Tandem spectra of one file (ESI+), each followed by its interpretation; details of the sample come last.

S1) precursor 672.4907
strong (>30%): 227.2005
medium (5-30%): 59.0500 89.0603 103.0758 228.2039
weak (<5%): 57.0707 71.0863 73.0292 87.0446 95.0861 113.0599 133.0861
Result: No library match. Formula: undetermined. Small ions: 103.0758 C5H11O2+, 89.0603 C4H9O2+, 59.0500 C3H7O+. Eluted at 1621 s.

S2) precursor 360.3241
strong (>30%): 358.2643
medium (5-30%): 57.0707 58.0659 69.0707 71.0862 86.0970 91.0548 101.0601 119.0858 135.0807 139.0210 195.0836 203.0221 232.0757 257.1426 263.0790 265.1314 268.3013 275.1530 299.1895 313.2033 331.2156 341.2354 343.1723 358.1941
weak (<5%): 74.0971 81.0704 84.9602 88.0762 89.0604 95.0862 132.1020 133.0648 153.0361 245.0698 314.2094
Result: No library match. Formula: undetermined. Small ions: 135.0807 C9H11O+, 119.0858 C9H11+, 101.0601 C5H9O2+, 91.0548 C7H7+, 86.0970 C5H12N+, 71.0862 C5H11+, 69.0707 C5H9+, 58.0659 C3H8N+, 57.0707 C4H9+. Eluted at 1625 s.

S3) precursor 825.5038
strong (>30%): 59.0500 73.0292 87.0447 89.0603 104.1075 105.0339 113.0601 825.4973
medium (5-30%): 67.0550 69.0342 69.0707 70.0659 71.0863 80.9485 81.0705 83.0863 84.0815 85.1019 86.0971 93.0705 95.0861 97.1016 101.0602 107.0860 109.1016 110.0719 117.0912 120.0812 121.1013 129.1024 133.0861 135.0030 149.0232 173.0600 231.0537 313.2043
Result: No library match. Formula: undetermined. Small ions: 121.1013 C9H13+, 120.0812 C8H10N+, 117.0912 C6H13O2+, 113.0601 C6H9O2+, 110.0719 C5H8N3+, 109.1016 C8H13+, 107.0860 C8H11+, 104.1075 C5H14NO+, 101.0602 C5H9O2+, 97.1016 C7H13+, 95.0861 C7H11+, 93.0705 C7H9+, 89.0603 C4H9O2+, 87.0447 C4H7O2+, 86.0971 C5H12N+, 85.1019 C6H13+, 84.0815 C5H10N+, 83.0863 C6H11+, 81.0705 C6H9+, 73.0292 C3H5O2+, 71.0863 C5H11+, 70.0659 C4H8N+, 69.0707 C5H9+, 69.0342 C4H5O+, 67.0550 C5H7+, 59.0500 C3H7O+. Commonly read as 104.1075 (choline), 89.0603 (polyethylene glycol unit), 86.0971 (leucine or isoleucine immonium), though other structures fit. Eluted at 1623 s.

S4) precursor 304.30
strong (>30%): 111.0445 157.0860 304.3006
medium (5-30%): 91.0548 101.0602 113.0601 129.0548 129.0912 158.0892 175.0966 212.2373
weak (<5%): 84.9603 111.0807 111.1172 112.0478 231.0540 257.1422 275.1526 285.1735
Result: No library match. Formula: undetermined. Small ions: 101.0602 C5H9O2+, 91.0548 C7H7+. Eluted at 1621 s.

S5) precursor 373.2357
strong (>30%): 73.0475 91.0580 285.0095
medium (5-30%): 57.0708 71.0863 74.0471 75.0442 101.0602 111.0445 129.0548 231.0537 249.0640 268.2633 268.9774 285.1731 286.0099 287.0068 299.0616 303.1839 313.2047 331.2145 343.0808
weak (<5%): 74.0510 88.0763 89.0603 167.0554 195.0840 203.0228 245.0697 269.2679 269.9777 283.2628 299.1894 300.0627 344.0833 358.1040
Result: Likely siloxane background ion. This scan alone may not settle the call. Eluted at 1624 s.

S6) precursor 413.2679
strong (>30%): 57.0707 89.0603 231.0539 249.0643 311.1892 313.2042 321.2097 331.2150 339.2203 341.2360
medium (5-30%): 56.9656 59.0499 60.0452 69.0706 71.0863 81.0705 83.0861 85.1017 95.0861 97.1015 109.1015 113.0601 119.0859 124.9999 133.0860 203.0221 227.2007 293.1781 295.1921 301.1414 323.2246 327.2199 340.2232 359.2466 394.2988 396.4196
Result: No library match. Formula: undetermined. Small ions: 119.0859 C9H11+, 113.0601 C6H9O2+, 109.1015 C8H13+, 97.1015 C7H13+, 95.0861 C7H11+, 89.0603 C4H9O2+, 85.1017 C6H13+, 83.0861 C6H11+, 81.0705 C6H9+, 71.0863 C5H11+, 69.0706 C5H9+, 60.0452 C2H6NO+, 59.0499 C3H7O+, 57.0707 C4H9+. Commonly read as 89.0603 (polyethylene glycol unit), though other structures fit. Eluted at 1624 s.

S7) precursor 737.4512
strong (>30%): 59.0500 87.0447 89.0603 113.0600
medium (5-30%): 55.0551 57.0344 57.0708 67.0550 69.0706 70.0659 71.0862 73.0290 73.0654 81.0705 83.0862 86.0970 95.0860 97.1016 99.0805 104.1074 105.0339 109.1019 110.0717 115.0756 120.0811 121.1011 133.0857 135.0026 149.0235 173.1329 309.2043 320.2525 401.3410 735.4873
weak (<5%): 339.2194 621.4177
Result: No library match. Formula: undetermined. Small ions: 173.1329 C13H17+, 121.1011 C9H13+, 120.0811 C8H10N+, 115.0756 C6H11O2+, 113.0600 C6H9O2+, 110.0717 C5H8N3+, 109.1019 C8H13+, 104.1074 C5H14NO+, 99.0805 C6H11O+, 97.1016 C7H13+, 95.0860 C7H11+, 89.0603 C4H9O2+, 87.0447 C4H7O2+, 86.0970 C5H12N+, 83.0862 C6H11+, 81.0705 C6H9+, 73.0654 C4H9O+, 73.0290 C3H5O2+, 71.0862 C5H11+, 70.0659 C4H8N+, 69.0706 C5H9+, 67.0550 C5H7+, 59.0500 C3H7O+. Commonly read as 89.0603 (polyethylene glycol unit), 86.0970 (leucine or isoleucine immonium), though other structures fit. Eluted at 1624 s.

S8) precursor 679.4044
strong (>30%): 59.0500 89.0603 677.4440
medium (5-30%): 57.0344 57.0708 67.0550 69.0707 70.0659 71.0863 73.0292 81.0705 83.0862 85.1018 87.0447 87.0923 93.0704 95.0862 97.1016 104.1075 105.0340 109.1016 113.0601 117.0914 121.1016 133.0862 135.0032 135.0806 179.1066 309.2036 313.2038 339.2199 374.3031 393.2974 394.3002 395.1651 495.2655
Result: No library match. Formula: undetermined. Small ions: 135.0806 C9H11O+, 133.0862 C6H13O3+, 121.1016 C9H13+, 117.0914 C6H13O2+, 113.0601 C6H9O2+, 109.1016 C8H13+, 104.1075 C5H14NO+, 97.1016 C7H13+, 95.0862 C7H11+, 93.0704 C7H9+, 89.0603 C4H9O2+, 87.0923 C4H11N2+, 87.0447 C4H7O2+, 85.1018 C6H13+, 83.0862 C6H11+, 81.0705 C6H9+, 73.0292 C3H5O2+, 71.0863 C5H11+, 70.0659 C4H8N+, 69.0707 C5H9+, 67.0550 C5H7+, 59.0500 C3H7O+. Commonly read as 133.0862 (polyethylene glycol unit), 89.0603 (polyethylene glycol unit), though other structures fit. Eluted at 1621 s.

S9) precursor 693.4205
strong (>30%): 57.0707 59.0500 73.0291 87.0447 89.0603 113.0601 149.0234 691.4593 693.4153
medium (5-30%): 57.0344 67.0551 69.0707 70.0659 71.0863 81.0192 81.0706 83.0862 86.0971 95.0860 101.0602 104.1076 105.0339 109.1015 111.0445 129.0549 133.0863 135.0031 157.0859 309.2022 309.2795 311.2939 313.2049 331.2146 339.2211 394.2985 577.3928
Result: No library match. Formula: undetermined. Small ions: 133.0863 C6H13O3+, 129.0549 C6H9O3+, 113.0601 C6H9O2+, 111.0445 C6H7O2+, 109.1015 C8H13+, 104.1076 C5H14NO+, 101.0602 C5H9O2+, 95.0860 C7H11+, 89.0603 C4H9O2+, 87.0447 C4H7O2+, 86.0971 C5H12N+, 83.0862 C6H11+, 81.0706 C6H9+, 73.0291 C3H5O2+, 71.0863 C5H11+, 70.0659 C4H8N+, 69.0707 C5H9+, 67.0551 C5H7+, 59.0500 C3H7O+. Commonly read as 133.0863 (polyethylene glycol unit), 104.1076 (choline), 89.0603 (polyethylene glycol unit), though other structures fit. Eluted at 1622 s.

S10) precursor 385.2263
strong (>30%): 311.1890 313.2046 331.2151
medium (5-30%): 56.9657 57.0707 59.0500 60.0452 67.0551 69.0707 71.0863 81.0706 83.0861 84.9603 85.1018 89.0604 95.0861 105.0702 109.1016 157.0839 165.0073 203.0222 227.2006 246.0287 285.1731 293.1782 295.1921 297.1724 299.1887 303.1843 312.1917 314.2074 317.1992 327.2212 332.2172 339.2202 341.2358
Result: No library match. Formula: undetermined. Small ions: 109.1016 C8H13+, 105.0702 C8H9+, 95.0861 C7H11+, 89.0604 C4H9O2+, 85.1018 C6H13+, 83.0861 C6H11+, 81.0706 C6H9+, 71.0863 C5H11+, 69.0707 C5H9+, 67.0551 C5H7+, 60.0452 C2H6NO+, 59.0500 C3H7O+. Eluted at 1620 s.

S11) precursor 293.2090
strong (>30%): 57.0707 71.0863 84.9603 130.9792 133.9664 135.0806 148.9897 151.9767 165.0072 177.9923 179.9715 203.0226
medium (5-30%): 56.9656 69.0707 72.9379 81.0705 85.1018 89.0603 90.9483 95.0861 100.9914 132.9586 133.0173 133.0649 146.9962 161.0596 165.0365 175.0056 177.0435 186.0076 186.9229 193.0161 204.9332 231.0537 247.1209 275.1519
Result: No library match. Formula: undetermined. Small ions: 95.0861 C7H11+, 89.0603 C4H9O2+, 85.1018 C6H13+, 81.0705 C6H9+, 71.0863 C5H11+, 69.0707 C5H9+. Commonly read as 89.0603 (polyethylene glycol unit), though other structures fit. Eluted at 1621 s.

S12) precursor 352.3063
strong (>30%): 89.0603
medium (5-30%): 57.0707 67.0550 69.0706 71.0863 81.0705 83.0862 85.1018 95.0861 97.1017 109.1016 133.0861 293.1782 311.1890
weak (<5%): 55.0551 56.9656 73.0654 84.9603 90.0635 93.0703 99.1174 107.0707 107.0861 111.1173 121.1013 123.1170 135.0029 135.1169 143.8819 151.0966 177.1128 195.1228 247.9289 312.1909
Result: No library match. Formula: undetermined. Small ions: 133.0861 C6H13O3+, 109.1016 C8H13+, 97.1017 C7H13+, 95.0861 C7H11+, 89.0603 C4H9O2+, 85.1018 C6H13+, 83.0862 C6H11+, 81.0705 C6H9+, 71.0863 C5H11+, 69.0706 C5H9+, 67.0550 C5H7+, 57.0707 C4H9+. Commonly read as 133.0861 (polyethylene glycol unit), 89.0603 (polyethylene glycol unit), though other structures fit. Eluted at 1624 s.

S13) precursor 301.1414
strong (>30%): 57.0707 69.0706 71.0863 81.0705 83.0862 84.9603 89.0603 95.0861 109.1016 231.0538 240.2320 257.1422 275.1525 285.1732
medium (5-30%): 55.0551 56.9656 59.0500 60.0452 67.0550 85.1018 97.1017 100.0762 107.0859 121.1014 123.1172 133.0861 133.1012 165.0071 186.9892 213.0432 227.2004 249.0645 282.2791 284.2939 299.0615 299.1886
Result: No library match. Formula: undetermined. Small ions: 133.1012 C10H13+, 133.0861 C6H13O3+, 123.1172 C9H15+, 121.1014 C9H13+, 109.1016 C8H13+, 107.0859 C8H11+, 100.0762 C5H10NO+, 97.1017 C7H13+, 95.0861 C7H11+, 89.0603 C4H9O2+, 85.1018 C6H13+, 83.0862 C6H11+, 81.0705 C6H9+, 71.0863 C5H11+, 69.0706 C5H9+, 67.0550 C5H7+, 60.0452 C2H6NO+, 59.0500 C3H7O+, 57.0707 C4H9+. Commonly read as 133.0861 (polyethylene glycol unit), 89.0603 (polyethylene glycol unit), though other structures fit. Eluted at 1624 s.

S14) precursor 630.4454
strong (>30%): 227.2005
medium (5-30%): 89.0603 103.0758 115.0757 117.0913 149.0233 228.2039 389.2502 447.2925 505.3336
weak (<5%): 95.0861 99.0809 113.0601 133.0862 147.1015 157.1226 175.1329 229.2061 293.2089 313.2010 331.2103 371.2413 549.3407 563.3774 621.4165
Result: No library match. Formula: undetermined. Small ions: 117.0913 C6H13O2+, 115.0757 C6H11O2+, 103.0758 C5H11O2+, 89.0603 C4H9O2+. Eluted at 1621 s.

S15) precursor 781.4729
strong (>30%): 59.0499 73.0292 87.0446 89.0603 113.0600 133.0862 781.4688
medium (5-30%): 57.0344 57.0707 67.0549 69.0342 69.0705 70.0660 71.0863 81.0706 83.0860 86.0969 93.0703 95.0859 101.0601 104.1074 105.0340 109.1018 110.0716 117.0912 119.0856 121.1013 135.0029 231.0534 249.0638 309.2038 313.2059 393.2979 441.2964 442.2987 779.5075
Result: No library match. Formula: undetermined. Small ions: 133.0862 C6H13O3+, 121.1013 C9H13+, 119.0856 C9H11+, 117.0912 C6H13O2+, 113.0600 C6H9O2+, 110.0716 C5H8N3+, 109.1018 C8H13+, 104.1074 C5H14NO+, 101.0601 C5H9O2+, 95.0859 C7H11+, 93.0703 C7H9+, 89.0603 C4H9O2+, 87.0446 C4H7O2+, 86.0969 C5H12N+, 83.0860 C6H11+, 81.0706 C6H9+, 73.0292 C3H5O2+, 71.0863 C5H11+, 70.0660 C4H8N+, 69.0705 C5H9+, 69.0342 C4H5O+, 67.0549 C5H7+, 59.0499 C3H7O+, 57.0707 C4H9+, 57.0344 C3H5O+. Commonly read as 133.0862 (polyethylene glycol unit), 104.1074 (choline), 89.0603 (polyethylene glycol unit), though other structures fit. Eluted at 1624 s.

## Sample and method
Sample origin: Theonella swinhoei
Instrument: Q Exactive
Preparation in this study: Sponge extracts analysed by LC-MS on a Q Exactive; extraction phases and collision energy settings varied between runs.
Study: Theonella swinhoei (white chemotype)
